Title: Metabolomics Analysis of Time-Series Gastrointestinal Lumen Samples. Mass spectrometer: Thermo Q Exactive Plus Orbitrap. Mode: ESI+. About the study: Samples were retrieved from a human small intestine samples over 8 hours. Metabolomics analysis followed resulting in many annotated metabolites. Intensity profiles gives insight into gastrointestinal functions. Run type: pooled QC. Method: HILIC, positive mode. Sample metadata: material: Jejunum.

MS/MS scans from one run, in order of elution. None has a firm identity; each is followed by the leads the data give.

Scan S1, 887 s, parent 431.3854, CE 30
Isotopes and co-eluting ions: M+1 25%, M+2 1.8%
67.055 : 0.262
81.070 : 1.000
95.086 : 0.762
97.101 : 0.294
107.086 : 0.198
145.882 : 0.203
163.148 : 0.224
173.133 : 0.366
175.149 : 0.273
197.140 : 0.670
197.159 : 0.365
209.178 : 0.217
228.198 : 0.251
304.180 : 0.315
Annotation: Fragments with one fitting formula: 173.133 C13H17+, 163.148 C12H19+, 107.086 C8H11+, 97.101 C7H13+, 95.086 C7H11+, 81.070 C6H9+, 67.055 C5H7+.

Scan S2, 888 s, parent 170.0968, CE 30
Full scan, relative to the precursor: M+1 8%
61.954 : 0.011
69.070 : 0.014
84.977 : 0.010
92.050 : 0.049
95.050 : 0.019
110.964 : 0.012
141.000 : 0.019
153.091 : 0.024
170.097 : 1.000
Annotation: Composition C12H12N+; not identified further.

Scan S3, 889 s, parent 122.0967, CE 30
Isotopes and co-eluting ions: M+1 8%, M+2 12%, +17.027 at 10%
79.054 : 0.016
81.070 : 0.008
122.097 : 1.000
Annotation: Composition C8H12N+; not identified further. A better scan would help confirm this.
Peaks:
m/z 122.097 C8H12N+ (precursor)
m/z 81.070 C6H9+ loss of C2H3N
m/z 79.054 C6H7+ loss of C2H5N

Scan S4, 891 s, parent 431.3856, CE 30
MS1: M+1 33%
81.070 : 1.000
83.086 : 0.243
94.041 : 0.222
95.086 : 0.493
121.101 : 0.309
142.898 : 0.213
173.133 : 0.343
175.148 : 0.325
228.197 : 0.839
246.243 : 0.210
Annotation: Tentative formulas, best first: C24H51N2O4+ (score 0.90, explains 69%). Under C24H51N2O4+: assigned ions: 246.243 C14H32NO2+, 228.197 C13H26NO2+, 175.148 C13H19+, 173.133 C13H17+, 121.101 C9H13+, 95.086 C7H11+, 83.086 C6H11+, 81.070 C6H9+.

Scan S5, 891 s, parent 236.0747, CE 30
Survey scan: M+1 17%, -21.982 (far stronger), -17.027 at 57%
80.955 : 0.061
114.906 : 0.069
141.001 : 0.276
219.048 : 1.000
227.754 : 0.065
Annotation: Ion formula probably C12H14NO2S+.
Peaks:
m/z 219.048 C12H11O2S+ loss of NH3
m/z 141.001 C6H5O2S+ loss of C6H9N

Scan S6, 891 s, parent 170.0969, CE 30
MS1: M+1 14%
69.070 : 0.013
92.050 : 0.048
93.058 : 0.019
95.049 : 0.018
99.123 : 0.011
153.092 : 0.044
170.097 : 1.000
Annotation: Composition C12H12N+; not identified further.

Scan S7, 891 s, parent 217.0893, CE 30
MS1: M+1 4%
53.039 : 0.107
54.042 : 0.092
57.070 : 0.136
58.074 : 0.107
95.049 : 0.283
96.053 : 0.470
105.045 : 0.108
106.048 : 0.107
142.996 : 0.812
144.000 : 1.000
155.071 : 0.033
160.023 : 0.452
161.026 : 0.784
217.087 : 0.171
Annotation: Reads as magnesium adduct ion (MgC4H16N3O4Na+).

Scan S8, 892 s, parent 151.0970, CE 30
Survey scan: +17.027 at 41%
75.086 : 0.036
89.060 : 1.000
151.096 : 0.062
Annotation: Composition C6H15O4+; not identified further. A better scan would help confirm this.
Peaks:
m/z 151.096 C6H15O4+ (precursor)
m/z 89.060 C4H9O2+ loss of C2H6O2
Structure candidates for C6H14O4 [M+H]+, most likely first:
Triethylene glycol, OCCOCCOCCO (0.19)
not listed (0.81)

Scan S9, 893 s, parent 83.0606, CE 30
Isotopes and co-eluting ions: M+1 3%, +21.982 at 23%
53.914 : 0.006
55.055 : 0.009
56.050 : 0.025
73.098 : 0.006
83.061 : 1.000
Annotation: Ion C4H7N2+, likely [M+H]+ of C4H6N2; structure open.
Peaks:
m/z 83.061 C4H7N2+ (precursor)
m/z 56.050 C3H6N+ loss of HCN
Structure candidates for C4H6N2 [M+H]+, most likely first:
Fomepizole, Cc1cn[nH]c1 (0.33)
1-Methylimidazole, Cn1ccnc1 (0.06)
2-Methylimidazole, Cc1ncc[nH]1 (0.06)
not listed (0.55)

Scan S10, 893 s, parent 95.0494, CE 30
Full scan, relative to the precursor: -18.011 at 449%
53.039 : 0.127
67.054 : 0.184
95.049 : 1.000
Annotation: Ion C6H7O+, likely [M+H]+ of C6H6O; structure open.
Peaks:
m/z 95.049 C6H7O+ (precursor)
m/z 67.054 C5H7+ loss of CO
m/z 53.039 C4H5+ loss of C2H2O
Structure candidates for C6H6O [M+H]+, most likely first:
Phenol, Oc1ccccc1 (0.41)
bicyclo[2.2.0]hex-5-en-2-one, O=C1CC2C=CC12 (0.04)
not listed (0.55)

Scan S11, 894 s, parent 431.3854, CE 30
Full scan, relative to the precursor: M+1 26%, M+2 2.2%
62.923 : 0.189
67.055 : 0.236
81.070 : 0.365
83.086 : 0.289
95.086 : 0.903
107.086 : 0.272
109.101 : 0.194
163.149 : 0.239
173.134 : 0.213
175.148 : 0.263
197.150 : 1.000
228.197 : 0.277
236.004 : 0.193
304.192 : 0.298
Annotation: Fragments with one fitting formula: 163.149 C12H19+, 109.101 C8H13+, 107.086 C8H11+, 95.086 C7H11+, 83.086 C6H11+, 81.070 C6H9+, 67.055 C5H7+.

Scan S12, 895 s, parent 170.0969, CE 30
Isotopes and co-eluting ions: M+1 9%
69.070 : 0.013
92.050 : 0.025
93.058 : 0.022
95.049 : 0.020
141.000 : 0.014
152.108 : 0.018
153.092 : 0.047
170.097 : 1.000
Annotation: Composition C12H12N+; not identified further.

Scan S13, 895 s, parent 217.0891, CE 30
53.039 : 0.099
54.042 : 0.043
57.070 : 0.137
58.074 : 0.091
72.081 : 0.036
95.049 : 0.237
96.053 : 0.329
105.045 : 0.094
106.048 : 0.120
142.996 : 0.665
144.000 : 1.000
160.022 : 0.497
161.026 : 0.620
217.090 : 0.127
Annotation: Reads as magnesium adduct ion (MgC4H16N3O4Na+).

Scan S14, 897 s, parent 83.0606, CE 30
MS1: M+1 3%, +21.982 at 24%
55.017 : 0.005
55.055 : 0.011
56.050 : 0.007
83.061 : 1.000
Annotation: Ion C4H7N2+, likely [M+H]+ of C4H6N2; structure open.

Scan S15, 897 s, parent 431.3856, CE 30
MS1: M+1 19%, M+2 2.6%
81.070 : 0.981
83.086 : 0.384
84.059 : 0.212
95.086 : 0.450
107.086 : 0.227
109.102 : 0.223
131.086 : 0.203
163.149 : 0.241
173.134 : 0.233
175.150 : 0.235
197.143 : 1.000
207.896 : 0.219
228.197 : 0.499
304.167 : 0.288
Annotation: Fragments with one fitting formula: 131.086 C10H11+, 109.102 C8H13+, 107.086 C8H11+, 95.086 C7H11+, 83.086 C6H11+, 81.070 C6H9+.

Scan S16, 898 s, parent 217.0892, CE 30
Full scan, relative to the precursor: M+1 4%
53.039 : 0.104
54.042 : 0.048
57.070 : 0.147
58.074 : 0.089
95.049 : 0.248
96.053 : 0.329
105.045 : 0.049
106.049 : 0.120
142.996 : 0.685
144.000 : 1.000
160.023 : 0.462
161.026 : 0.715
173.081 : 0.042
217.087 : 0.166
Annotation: Reads as magnesium adduct ion (MgC4H16N3O4Na+).

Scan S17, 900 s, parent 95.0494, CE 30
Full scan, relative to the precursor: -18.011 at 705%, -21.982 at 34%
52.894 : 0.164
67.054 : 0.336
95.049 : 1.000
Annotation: Composition C6H7O+; not identified further. A better scan would help confirm this.
Peaks:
m/z 95.049 C6H7O+ (precursor)
m/z 67.054 C5H7+ loss of CO
